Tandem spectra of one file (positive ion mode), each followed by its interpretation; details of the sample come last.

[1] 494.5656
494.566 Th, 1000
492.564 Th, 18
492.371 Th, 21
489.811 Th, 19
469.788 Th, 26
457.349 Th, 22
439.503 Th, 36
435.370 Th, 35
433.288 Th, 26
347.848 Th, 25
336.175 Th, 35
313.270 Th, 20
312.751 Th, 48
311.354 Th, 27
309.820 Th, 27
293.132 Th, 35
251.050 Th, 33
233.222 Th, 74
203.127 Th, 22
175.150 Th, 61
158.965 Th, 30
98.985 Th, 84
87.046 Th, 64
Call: Ion formula probably C34H72N+. A better scan would help confirm this. Observed at 9.7 min.

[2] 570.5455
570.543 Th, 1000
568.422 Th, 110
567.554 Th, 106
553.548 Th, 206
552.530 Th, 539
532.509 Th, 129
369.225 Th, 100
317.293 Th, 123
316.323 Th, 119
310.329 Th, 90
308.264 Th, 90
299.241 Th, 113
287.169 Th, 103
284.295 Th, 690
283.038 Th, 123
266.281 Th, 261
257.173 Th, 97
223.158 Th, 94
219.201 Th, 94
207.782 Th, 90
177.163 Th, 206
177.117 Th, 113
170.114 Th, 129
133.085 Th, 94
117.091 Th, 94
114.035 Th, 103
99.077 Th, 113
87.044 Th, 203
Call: Likely the lipid Cer 35:0;O3 (C35H71NO4, [M+H]+). Observed at 9.6 min.

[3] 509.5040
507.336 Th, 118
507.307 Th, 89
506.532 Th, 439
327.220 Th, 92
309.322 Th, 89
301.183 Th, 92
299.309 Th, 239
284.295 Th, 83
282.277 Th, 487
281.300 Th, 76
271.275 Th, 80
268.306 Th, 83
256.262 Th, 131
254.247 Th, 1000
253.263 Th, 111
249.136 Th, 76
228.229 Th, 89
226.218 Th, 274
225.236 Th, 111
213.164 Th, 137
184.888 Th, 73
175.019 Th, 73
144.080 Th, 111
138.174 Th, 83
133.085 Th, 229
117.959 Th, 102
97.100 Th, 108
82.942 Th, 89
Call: Ion formula probably C32H65N2O2+. A better scan would help confirm this. (p = 0.77). Observed at 9.7 min.
Possible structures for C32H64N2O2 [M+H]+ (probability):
N-[2-(tetradecanoylamino)ethyl]hexadecanamide, CCCCCCCCCCCCCCCC(=O)NCCNC(=O)CCCCCCCCCCCCC (0.11)
N-[4-(tetradecanoylamino)butyl]tetradecanamide, CCCCCCCCCCCCCC(=O)NCCCCNC(=O)CCCCCCCCCCCCC (0.03)
none of these (0.86)
Annotated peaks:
213.164 C16H21+
253.263 C16H33N2+
254.247 C16H32NO+
256.262 C16H34NO+
271.275 C16H35N2O+
282.277 C18H36NO+
284.295 C18H38NO+

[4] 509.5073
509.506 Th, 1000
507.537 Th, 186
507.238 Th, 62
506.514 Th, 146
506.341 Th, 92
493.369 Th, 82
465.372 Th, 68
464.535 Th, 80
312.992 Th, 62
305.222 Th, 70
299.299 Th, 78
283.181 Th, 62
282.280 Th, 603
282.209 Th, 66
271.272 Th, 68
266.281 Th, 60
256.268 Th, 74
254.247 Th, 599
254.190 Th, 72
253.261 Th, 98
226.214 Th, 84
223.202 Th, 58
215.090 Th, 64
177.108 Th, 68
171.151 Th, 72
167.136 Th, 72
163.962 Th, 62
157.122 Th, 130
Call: Ion formula probably C32H65N2O2+. A better scan would help confirm this. Observed at 9.7 min.

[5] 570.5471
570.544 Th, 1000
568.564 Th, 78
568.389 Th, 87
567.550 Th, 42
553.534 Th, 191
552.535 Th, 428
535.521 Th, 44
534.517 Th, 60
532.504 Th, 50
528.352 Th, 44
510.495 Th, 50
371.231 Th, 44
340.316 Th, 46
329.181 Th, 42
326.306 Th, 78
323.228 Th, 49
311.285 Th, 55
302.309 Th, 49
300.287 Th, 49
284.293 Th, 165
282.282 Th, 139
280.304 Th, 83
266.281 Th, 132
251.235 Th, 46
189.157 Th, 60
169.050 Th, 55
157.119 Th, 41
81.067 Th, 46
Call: A weak lead: Cer 35:0;O3, C35H71NO4, [M+H]+. Observed at 9.7 min.

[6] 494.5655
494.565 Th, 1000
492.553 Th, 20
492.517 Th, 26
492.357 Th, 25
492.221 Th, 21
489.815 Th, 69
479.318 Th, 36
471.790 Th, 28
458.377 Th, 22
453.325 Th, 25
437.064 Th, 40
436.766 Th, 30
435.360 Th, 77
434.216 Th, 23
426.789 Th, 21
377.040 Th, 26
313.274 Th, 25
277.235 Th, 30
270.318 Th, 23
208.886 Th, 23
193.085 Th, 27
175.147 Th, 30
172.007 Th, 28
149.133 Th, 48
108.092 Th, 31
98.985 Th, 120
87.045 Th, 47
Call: Ion formula probably C34H72N+. Observed at 9.7 min.

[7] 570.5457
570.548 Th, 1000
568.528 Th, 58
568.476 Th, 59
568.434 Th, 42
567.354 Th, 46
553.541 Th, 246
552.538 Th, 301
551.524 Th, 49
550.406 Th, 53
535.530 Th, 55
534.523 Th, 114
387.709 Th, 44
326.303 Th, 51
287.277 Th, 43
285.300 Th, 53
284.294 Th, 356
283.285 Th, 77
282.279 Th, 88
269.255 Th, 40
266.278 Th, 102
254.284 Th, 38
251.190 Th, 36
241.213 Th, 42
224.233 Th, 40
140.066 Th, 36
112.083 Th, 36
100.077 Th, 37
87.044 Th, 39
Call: Likely the lipid Cer 35:0;O3 (C35H71NO4, [M+H]+). (p = 0.75). Observed at 9.6 min.
Annotated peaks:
87.044 C4H7O2+
254.284 C17H36N+
282.279 C18H36NO+
284.294 C18H38NO+
326.303 C20H40NO2+
534.523 C35H68NO2+
570.548 C35H72NO4+ (precursor)

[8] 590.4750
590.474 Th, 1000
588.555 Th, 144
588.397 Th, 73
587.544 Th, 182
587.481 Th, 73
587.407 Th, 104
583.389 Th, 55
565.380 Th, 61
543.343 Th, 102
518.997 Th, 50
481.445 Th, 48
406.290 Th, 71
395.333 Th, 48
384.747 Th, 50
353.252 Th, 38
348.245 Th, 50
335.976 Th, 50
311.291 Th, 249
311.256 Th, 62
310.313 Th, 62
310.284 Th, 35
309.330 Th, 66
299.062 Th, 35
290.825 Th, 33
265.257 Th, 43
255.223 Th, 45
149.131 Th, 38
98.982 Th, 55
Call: Ion formula probably C34H65NNaO5+. This ion alone may not settle the call. Observed at 9.7 min.

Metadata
Organism or sample type: Homo sapiens
Mass spectrometer: maXis impact HD
Method: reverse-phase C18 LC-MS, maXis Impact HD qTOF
Extract: 90% ethanol-water
Material: stool (fecal swab)
Dataset: American Gut Phase 1 - Metabolomics
Accession: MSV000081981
